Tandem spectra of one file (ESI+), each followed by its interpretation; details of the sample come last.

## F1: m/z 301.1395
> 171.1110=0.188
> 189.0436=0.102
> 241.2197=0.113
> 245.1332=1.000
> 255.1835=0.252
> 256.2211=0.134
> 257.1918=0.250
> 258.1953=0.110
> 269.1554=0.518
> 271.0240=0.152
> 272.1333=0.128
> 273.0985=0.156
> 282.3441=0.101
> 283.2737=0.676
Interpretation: Tentative composition C16H22NaO4+. This ion alone may not settle the call. Some main peaks are unassigned, so the spectrum may be mixed. RT 11.9 min.

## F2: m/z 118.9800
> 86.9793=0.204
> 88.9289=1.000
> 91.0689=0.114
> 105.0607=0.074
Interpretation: Reads as inorganic or metal-containing ion. This scan alone may not settle the call. RT 11.9 min.

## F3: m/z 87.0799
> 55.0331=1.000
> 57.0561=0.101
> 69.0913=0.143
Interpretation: Tentative composition C5H11O+. This scan alone may not settle the call. Some main peaks are unassigned, so the spectrum may be mixed. RT 11.9 min.

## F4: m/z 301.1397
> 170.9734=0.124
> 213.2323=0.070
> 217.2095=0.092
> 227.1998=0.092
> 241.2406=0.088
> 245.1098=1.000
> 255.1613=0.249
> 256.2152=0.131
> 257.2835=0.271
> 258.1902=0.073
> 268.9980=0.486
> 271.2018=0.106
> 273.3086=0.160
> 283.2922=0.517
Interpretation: Ion formula C16H22NaO4+; adduct and structure open. This ion alone may not settle the call. Some main peaks are unassigned, so the spectrum may be mixed. RT 11.9 min.

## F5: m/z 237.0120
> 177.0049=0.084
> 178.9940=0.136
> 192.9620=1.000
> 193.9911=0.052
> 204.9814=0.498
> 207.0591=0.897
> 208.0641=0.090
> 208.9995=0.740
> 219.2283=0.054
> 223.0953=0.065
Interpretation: Reads as inorganic or metal-containing ion. This scan alone may not settle the call. RT 12.0 min.

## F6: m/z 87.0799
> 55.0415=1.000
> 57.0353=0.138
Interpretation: Tentative composition C5H11O+. This scan alone may not settle the call. Some main peaks are unassigned, so the spectrum may be mixed. RT 12.0 min.

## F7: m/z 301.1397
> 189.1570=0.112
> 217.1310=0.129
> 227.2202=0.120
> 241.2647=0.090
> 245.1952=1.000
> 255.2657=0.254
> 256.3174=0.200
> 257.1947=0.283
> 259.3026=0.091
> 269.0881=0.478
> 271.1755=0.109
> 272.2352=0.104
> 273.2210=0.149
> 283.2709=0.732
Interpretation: Ion formula C16H22NaO4+; adduct and structure open. This ion alone may not settle the call. Some main peaks are unassigned, so the spectrum may be mixed. RT 12.0 min.

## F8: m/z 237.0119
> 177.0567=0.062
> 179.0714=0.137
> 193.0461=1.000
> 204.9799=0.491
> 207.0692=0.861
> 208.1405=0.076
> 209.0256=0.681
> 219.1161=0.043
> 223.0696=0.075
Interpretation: Reads as inorganic or metal-containing ion. This scan alone may not settle the call. RT 12.0 min.

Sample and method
Sample origin: Homo sapiens
MS platform: LTQ Orbitrap Velos (Thermo Scientific)
Sample: material: maternal plasma
Study: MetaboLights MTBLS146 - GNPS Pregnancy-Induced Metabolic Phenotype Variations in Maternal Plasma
